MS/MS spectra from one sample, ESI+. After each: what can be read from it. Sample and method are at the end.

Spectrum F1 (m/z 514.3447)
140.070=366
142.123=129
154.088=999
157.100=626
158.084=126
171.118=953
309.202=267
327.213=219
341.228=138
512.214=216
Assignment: Small ions: 171.118 C13H15+, 142.123 C8H16NO+. Retention time: 3.5 min.

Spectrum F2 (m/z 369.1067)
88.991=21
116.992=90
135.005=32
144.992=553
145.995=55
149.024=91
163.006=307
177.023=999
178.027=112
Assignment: Candidate ion formulas, none certain: C17H16F3N2O4+ (92% of fragment height). Retention time: 1.9 min.

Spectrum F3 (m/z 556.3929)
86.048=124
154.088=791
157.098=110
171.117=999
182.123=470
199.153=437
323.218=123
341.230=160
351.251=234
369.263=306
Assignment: Small ions: 171.117 C13H15+. Retention time: 3.9 min.

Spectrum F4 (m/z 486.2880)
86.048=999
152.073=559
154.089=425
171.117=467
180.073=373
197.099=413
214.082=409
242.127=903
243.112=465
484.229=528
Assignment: Small ions: 171.117 C13H15+. Retention time: 3.2 min.

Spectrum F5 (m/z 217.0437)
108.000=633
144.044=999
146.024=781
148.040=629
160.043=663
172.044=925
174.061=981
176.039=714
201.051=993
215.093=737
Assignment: Likely inorganic or metal-containing ion. A better scan would help confirm this. Retention time: 2.2 min.

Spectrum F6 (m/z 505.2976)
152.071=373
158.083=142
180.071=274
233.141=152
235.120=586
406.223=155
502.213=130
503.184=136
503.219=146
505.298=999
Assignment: Small ions: 152.071 C8H10NO2+. Retention time: 3.3 min.

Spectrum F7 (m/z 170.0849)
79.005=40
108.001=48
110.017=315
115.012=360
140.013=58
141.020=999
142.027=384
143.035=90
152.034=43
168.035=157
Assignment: Likely calcium adduct ion: CaC7H16NO+. Retention time: 2.7 min.

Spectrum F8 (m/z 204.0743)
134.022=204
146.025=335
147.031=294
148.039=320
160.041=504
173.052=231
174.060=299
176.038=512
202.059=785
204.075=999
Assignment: Not annotated. Retention time: 2.3 min.

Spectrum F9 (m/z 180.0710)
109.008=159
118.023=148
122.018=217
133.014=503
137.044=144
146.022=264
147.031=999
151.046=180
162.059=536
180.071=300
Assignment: Losses from the precursor: H2O to 162.059. Retention time: 3.5 min.

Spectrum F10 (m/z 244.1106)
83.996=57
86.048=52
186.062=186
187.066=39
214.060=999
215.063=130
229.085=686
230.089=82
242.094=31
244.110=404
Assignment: Candidate ion formulas, none certain: C13H14N3O2+ (52% of fragment height). Retention time: 2.0 min.

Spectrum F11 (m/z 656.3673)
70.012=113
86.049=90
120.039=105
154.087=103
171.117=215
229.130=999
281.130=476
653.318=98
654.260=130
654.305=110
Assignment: Small ions: 171.117 C13H15+, 154.087 C8H12NO2+. Retention time: 4.2 min.

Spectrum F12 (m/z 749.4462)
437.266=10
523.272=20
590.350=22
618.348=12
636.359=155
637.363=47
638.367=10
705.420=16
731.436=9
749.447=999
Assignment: Unassigned. Retention time: 4.4 min.

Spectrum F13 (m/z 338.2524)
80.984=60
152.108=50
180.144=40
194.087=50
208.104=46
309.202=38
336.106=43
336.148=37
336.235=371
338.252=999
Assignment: Ion formula probably C20H36NOS+. A better scan would help confirm this. Retention time: 4.5 min.

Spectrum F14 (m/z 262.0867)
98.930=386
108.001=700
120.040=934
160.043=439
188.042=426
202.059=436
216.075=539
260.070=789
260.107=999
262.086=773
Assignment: Not annotated. Retention time: 2.3 min.

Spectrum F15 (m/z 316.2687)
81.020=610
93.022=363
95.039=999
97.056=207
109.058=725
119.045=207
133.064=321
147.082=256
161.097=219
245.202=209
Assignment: Not annotated. Retention time: 4.4 min.

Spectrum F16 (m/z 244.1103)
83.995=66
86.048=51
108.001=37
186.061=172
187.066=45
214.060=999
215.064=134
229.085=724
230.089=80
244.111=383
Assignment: Candidate ion formulas, none certain: C13H14N3O2+ (47% of fragment height). Retention time: 2.0 min.

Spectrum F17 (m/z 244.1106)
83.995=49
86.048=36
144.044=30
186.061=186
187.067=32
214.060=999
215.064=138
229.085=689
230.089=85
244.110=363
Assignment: Candidate ion formulas, none certain: C13H14N3O2+ (49% of fragment height). Retention time: 2.0 min.

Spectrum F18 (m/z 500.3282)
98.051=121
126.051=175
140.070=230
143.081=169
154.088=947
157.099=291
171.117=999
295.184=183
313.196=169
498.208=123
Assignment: Small ions: 171.117 C13H15+, 143.081 C6H11N2O2+. Retention time: 3.3 min.

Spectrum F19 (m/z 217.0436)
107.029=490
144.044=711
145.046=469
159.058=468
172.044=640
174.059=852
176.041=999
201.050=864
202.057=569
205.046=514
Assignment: Likely inorganic or metal-containing ion. A better scan would help confirm this. Retention time: 2.2 min.

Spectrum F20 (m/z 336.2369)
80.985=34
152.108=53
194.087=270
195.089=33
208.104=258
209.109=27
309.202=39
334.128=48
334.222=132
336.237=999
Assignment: Small ions: 152.108 C9H14NO+. Retention time: 4.5 min.

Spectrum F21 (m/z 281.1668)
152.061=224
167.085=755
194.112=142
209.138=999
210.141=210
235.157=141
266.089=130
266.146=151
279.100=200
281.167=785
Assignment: Ion formula probably C18H21N2O+. A better scan would help confirm this. Retention time: 4.2 min.

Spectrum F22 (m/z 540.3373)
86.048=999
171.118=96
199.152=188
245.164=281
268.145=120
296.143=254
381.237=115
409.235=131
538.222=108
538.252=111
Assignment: Small ions: 171.118 C13H15+. Retention time: 3.5 min.

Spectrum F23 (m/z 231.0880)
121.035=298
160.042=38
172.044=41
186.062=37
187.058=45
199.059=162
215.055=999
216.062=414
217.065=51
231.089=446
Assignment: Candidate ion formulas, none certain: C10H15O6+ (40% of fragment height). The first would be C10H14O6 as [M+H]+. Assuming C10H15O6+: fragments: 215.055 C9H11O6+, 199.059 C9H11O5+. Retention time: 3.1 min.

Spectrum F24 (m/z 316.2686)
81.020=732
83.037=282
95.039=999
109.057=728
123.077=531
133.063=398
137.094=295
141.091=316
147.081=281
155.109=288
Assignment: No confident match or formula. Retention time: 4.5 min.

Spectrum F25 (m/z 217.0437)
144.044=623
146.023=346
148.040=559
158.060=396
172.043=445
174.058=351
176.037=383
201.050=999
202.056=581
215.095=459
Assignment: Likely inorganic or metal-containing ion. A better scan would help confirm this. Retention time: 2.1 min.

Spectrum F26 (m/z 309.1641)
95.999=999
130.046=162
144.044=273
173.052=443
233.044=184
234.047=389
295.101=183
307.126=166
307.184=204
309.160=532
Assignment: Likely calcium adduct ion: CaC10H29N4O2S+. Retention time: 3.0 min.

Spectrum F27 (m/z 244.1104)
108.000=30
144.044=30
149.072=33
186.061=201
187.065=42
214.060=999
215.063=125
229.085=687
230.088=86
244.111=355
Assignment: Candidate ion formulas, none certain: C13H14N3O2+ (53% of fragment height). Retention time: 2.1 min.

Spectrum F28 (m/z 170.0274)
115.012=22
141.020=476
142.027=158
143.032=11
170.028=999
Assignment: Likely calcium adduct ion: CaC9H8N+. Retention time: 2.6 min.

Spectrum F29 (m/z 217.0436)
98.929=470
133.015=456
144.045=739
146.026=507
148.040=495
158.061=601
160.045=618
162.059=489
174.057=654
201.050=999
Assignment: Likely inorganic or metal-containing ion. A better scan would help confirm this. Retention time: 2.1 min.

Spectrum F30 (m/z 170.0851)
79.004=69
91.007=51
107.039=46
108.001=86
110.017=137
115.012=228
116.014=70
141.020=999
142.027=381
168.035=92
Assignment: Likely calcium adduct ion: CaC7H16NO+. Retention time: 2.7 min.

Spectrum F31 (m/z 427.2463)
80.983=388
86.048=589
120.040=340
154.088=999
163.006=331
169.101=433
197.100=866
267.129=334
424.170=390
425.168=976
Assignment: Small ions: 169.101 C13H13+. Retention time: 3.2 min.

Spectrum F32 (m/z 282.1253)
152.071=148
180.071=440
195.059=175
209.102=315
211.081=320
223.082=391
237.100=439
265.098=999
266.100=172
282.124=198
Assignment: Losses from the precursor: NH3 to 265.098. Small ions: 152.071 C8H10NO2+. Retention time: 2.2 min.

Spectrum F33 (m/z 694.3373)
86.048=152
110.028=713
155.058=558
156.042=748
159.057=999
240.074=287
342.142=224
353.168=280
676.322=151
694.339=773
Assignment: Losses from the precursor: H2O to 676.322. Retention time: 2.9 min.

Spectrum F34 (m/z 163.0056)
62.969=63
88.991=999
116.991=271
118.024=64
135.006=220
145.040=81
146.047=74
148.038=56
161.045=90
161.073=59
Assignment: Likely metal adduct ion. Retention time: 1.8 min.

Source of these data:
Organism or sample type: Paenibacillus peoriae
Acquired on: impact HD
Sample metadata: material: ground coffee culture extract; time: day 0; extract: 50% methanol in water
Study: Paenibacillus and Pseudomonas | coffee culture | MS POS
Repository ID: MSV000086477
